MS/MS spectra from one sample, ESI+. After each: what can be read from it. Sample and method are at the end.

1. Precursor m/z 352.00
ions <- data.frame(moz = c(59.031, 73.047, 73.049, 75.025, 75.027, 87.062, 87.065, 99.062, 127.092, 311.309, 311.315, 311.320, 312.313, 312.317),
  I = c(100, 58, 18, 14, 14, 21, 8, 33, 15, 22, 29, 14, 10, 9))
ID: Unknown. Retention time: 18.0 min.

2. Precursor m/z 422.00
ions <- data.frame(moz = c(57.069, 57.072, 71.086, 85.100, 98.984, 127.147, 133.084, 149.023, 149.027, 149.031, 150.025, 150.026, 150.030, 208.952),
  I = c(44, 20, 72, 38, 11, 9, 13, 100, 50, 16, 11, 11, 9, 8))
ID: Fragments with one fitting formula: 149.023 C8H5O3+, 71.086 C5H11+, 57.069 C4H9+. Retention time: 18.0 min.

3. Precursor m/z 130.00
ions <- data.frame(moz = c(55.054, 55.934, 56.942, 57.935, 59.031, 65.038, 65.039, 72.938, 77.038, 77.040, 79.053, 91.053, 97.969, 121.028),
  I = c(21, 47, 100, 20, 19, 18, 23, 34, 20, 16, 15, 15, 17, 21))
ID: No annotation. Retention time: 18.0 min.

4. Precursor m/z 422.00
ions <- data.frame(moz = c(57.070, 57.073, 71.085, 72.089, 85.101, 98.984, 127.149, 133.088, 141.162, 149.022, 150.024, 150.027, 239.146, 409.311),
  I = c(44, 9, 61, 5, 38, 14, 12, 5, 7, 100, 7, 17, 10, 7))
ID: Fragments with one fitting formula: 127.149 C9H19+, 85.101 C6H13+, 57.070 C4H9+. Retention time: 18.0 min.

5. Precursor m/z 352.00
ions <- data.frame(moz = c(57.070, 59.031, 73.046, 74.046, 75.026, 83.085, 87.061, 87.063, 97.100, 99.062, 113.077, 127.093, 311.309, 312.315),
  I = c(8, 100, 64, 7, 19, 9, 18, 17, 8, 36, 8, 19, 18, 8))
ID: Fragments with one fitting formula: 83.085 C6H11+, 57.070 C4H9+. Retention time: 18.0 min.

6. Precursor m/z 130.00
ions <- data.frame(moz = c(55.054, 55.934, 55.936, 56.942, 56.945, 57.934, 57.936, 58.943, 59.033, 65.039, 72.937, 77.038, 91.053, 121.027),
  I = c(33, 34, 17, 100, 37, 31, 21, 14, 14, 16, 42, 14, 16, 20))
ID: No annotation. Retention time: 18.0 min.

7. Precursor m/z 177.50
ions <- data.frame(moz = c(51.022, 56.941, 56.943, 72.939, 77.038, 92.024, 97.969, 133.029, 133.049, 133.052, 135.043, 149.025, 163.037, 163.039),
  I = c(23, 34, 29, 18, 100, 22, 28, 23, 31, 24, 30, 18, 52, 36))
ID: No confident match or formula. Retention time: 18.0 min.

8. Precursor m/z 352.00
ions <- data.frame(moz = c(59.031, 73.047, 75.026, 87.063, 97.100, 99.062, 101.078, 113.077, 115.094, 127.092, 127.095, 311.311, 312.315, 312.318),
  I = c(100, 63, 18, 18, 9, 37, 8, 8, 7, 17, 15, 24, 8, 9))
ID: Unassigned. Retention time: 18.0 min.

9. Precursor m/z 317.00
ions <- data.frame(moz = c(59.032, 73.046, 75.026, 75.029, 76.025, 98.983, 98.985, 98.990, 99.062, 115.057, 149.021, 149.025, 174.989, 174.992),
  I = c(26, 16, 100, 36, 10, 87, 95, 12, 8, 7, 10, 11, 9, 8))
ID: Unknown. Retention time: 18.0 min.

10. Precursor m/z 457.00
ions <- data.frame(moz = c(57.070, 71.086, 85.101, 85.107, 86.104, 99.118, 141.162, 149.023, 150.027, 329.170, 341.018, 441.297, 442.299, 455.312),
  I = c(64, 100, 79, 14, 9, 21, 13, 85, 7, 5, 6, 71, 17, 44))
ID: Fragments with one fitting formula: 85.101 C6H13+, 71.086 C5H11+, 57.070 C4H9+. Retention time: 18.0 min.

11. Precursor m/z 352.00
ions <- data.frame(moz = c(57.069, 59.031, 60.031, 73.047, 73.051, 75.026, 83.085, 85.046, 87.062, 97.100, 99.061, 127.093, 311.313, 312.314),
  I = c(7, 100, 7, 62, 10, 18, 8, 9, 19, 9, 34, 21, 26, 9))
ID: Fragments with one fitting formula: 83.085 C6H11+, 57.069 C4H9+. Retention time: 18.0 min.

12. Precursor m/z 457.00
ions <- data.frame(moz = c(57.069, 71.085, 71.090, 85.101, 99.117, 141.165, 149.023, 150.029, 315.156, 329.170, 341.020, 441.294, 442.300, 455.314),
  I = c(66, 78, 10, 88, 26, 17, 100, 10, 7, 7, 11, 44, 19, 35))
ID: Fragments with one fitting formula: 149.023 C8H5O3+, 99.117 C7H15+, 85.101 C6H13+, 57.069 C4H9+. Retention time: 18.0 min.

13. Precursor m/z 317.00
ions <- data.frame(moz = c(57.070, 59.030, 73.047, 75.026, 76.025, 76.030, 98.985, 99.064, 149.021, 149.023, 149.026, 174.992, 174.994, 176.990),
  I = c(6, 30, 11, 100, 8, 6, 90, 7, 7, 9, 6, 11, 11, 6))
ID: Fragments with one fitting formula: 57.070 C4H9+. Retention time: 18.0 min.

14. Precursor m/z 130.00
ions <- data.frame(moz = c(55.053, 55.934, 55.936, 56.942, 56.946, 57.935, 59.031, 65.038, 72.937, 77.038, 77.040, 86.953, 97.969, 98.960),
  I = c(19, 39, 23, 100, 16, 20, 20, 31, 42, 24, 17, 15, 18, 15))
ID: Unassigned. Retention time: 18.0 min.

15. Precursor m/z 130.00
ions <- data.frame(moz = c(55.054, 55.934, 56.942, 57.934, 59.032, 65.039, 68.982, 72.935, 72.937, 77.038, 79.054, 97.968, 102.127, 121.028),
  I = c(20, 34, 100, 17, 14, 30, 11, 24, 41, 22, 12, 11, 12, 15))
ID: Unassigned. Retention time: 18.0 min.

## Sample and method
Run type: blank
Method: in-house method, reversed-phase LC-HRMS
